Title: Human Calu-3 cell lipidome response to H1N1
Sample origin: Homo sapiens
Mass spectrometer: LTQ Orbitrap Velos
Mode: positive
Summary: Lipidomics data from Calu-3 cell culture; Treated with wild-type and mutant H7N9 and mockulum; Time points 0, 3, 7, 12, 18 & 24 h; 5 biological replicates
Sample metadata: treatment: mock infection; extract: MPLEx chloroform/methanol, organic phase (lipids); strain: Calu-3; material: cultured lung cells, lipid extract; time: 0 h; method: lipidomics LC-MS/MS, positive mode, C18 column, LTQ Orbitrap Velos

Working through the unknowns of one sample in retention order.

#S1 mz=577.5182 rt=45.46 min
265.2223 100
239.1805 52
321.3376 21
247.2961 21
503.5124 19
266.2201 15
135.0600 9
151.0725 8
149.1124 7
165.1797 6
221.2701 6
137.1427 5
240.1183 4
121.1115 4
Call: Ion formula C37H69O4+; adduct and structure open. A better scan would help confirm this.

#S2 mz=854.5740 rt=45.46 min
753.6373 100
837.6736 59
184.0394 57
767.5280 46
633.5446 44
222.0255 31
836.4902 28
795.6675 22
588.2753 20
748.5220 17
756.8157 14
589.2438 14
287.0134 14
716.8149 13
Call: Best ion formula, uncertain: C43H85NO13P+. Another ion of the same compound would help confirm this. Much of the strong signal is not assigned to this ion.

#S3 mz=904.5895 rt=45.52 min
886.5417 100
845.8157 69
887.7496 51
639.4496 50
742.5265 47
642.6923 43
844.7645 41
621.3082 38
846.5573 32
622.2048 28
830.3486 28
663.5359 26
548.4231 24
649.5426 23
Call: Best ion formula, uncertain: C47H87NO13P+. Another ion of the same compound would help confirm this.

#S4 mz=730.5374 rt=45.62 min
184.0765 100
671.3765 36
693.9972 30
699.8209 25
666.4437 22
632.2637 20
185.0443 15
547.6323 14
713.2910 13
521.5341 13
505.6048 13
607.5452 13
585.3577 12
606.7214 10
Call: Ion C40H77NO8P+, likely [M+H]+ of C40H76NO8P; structure open.

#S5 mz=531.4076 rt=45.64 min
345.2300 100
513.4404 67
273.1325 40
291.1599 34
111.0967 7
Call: Best ion formula, uncertain: C30H59O5S+. A better scan would help confirm this. Much of the strong signal is not assigned to this ion.

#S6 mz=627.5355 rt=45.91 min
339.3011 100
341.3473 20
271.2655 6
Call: Ion formula C41H71O4+; adduct and structure open. A better scan would help confirm this. Much of the strong signal is not assigned to this ion.

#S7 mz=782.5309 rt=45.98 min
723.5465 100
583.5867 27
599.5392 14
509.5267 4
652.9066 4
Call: Best ion formula, uncertain: C41H78NNaO9P+.

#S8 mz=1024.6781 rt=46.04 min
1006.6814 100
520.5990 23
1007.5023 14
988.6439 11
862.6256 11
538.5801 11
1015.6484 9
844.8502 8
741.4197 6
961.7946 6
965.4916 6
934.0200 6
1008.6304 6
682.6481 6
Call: Best ion formula, uncertain: C52H98NO18+. A better scan would help confirm this.

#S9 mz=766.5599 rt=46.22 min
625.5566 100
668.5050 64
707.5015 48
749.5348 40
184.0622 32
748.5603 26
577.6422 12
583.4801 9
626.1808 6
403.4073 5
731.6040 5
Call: Best ion formula, uncertain: C40H81NO10P+. A better scan would help confirm this.

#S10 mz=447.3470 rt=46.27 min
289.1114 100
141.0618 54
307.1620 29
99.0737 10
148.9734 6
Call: Best ion formula, uncertain: C28H47O4+. A better scan would help confirm this. Much of the strong signal is not assigned to this ion.

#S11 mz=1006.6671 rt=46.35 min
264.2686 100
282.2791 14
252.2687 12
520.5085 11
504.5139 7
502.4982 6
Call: Tentatively iGb3Cer d18:1/16:0, CCCCCCCCCCCCCC=CC(O)C(COC1OC(CO)C(OC2OC(CO)C(O)C(OC3OC(CO)C(O)C(O)C3O)C2O)C(O)C1O)NC(=O)CCCCCCCCCCCCCCC or a related isomer (C52H97NO18, [M+H-H2O]+). Likely class: Sphingolipids. Confidence 0.53.
Ranked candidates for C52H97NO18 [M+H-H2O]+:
  0.24 CCCCCCCCCCCCCC=CC(O)C(COC1OC(CO)C(OC2OC(CO)C(OC3OC(CO)C(O)C(O)C3O)C(O)C2O)C(O)C1O)NC(=O)CCCCCCCCCCCCCCC
  0.06 iGb3Cer d18:1/16:0, CCCCCCCCCCCCCC=CC(O)C(COC1OC(CO)C(OC2OC(CO)C(O)C(OC3OC(CO)C(O)C(O)C3O)C2O)C(O)C1O)NC(=O)CCCCCCCCCCCCCCC
  0.04 CCCCCCCCCCCCCC=CC(O)C(COC1OC(COC2OC(COC3OC(CO)C(O)C(O)C3O)C(O)C(O)C2O)C(O)C(O)C1O)NC(=O)CCCCCCCCCCCCCCC
  0.66 something else
Assigned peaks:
  252.2687 C17H34N+
  264.2686 C18H34N+
  282.2791 C18H36NO+
  502.4982 C34H64NO+
  504.5139 C34H66NO+

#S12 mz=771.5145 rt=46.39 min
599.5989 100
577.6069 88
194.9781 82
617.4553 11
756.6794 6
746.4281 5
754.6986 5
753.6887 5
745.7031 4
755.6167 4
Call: Best ion formula, uncertain: C40H77NaO10P+. A better scan would help confirm this. Much of the strong signal is not assigned to this ion.

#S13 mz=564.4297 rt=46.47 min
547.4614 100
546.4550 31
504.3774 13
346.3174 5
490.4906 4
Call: Ion formula C30H62NO6S+; adduct and structure open. A better scan would help confirm this.

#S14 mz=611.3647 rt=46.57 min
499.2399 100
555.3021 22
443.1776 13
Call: Best ion formula, uncertain: C40H52O3P+. Likely class: Benzene and substituted derivatives. Confidence 0.66.
Ranked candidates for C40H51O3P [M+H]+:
  0.10 CC(C)(C)c1ccc(OP(Oc2ccc(-c3ccccc3)cc2)Oc2ccc(C(C)(C)C)cc2C(C)(C)C)c(C(C)(C)C)c1 (in silico)
  0.90 something else
Assigned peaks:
  443.1776 C28H28O3P+
  499.2399 C32H36O3P+
  555.3021 C36H44O3P+ (C4H8 lost)

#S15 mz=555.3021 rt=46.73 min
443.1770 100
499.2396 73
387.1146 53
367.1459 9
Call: Ion C36H44O3P+, likely [M+H]+ of C36H43O3P; structure open. Likely class: Benzene and substituted derivatives. Confidence 0.86.
Assigned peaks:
  367.1459 C22H24O3P+
  387.1146 C24H20O3P+
  443.1770 C28H28O3P+
  499.2396 C32H36O3P+ (C4H8 lost)

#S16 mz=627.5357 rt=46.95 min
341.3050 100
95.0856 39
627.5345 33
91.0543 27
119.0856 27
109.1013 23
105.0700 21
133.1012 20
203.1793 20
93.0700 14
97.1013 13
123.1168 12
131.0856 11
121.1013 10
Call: Best ion formula, uncertain: C41H71O4+.
Assigned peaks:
  91.0543 C7H7+
  93.0700 C7H9+
  95.0856 C7H11+
  97.1013 C7H13+
  105.0700 C8H9+
  109.1013 C8H13+
  119.0856 C9H11+
  121.1013 C9H13+
  123.1168 C9H15+
  131.0856 C10H11+
  133.1012 C10H13+
  203.1793 C15H23+
  341.3050 C21H41O3+
  627.5345 precursor

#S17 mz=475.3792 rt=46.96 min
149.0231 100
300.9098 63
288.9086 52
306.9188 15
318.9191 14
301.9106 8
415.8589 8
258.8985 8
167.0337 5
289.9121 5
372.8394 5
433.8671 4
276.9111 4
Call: Ion C30H51O4+, likely [M+H]+ of C30H50O4; structure open. Much of the strong signal is not assigned to this ion.

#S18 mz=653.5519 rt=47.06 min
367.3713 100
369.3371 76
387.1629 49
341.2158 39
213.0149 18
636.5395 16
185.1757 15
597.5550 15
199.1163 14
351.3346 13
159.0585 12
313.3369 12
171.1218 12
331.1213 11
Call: Ion formula C43H73O4+; adduct and structure open. A better scan would help confirm this. Much of the strong signal is not assigned to this ion.

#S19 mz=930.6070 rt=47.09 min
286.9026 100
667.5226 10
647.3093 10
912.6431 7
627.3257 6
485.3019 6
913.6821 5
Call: Best ion formula, uncertain: C49H89NO13P+. Much of the strong signal is not assigned to this ion.

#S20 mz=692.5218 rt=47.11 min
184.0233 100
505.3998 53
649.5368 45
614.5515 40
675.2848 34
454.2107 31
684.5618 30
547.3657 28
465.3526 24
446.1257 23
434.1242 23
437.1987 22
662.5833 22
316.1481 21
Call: Tentatively the lipid PE 32:0 (C37H74NO8P, [M+H]+).

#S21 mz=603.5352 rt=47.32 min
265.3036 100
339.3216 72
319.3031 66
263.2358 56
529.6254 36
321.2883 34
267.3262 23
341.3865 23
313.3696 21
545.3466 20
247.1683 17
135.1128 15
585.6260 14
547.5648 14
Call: Best ion formula, uncertain: C39H71O4+.

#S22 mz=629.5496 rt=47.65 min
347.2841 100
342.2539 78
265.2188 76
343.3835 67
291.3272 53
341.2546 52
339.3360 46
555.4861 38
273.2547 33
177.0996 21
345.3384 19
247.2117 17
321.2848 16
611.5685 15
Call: Ion formula C41H73O4+; adduct and structure open. A better scan would help confirm this.

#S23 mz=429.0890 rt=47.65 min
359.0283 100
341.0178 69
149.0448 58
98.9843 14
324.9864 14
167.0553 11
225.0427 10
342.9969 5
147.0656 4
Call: Reads as siloxane background ion. Confidence 0.95.

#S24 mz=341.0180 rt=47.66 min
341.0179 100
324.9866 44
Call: Ranked ion formulas (unconfirmed): C14H14ClN2O2S2+ (score 0.27, explains 92%).

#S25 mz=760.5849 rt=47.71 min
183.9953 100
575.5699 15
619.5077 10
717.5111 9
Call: Best ion formula, uncertain: C42H83NO8P+. Confidence 0.81.
Assigned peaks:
  619.5077 C35H72O6P+

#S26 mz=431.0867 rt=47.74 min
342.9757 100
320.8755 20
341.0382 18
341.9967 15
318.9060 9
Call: Reads as inorganic or metal-containing ion. Confidence 0.80.

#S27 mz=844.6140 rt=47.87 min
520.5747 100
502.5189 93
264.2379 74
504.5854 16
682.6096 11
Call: Ion formula C46H86NO12+; adduct and structure open. A better scan would help confirm this.

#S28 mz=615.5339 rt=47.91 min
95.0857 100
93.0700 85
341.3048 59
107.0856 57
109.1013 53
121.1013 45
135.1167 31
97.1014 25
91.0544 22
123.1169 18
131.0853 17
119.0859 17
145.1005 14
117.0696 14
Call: Best ion formula, uncertain: C40H71O4+. Likely class: Glycerolipids. Confidence 0.87.
Assigned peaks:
  91.0544 C7H7+
  93.0700 C7H9+
  95.0857 C7H11+
  97.1014 C7H13+
  107.0856 C8H11+
  109.1013 C8H13+
  117.0696 C9H9+
  119.0859 C9H11+
  121.1013 C9H13+
  123.1169 C9H15+
  131.0853 C10H11+
  135.1167 C10H15+
  145.1005 C11H13+
  341.3048 C21H41O3+

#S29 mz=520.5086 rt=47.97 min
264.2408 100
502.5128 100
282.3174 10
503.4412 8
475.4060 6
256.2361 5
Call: Ion formula C34H66NO2+; adduct and structure open. A better scan would help confirm this. Much of the strong signal is not assigned to this ion.
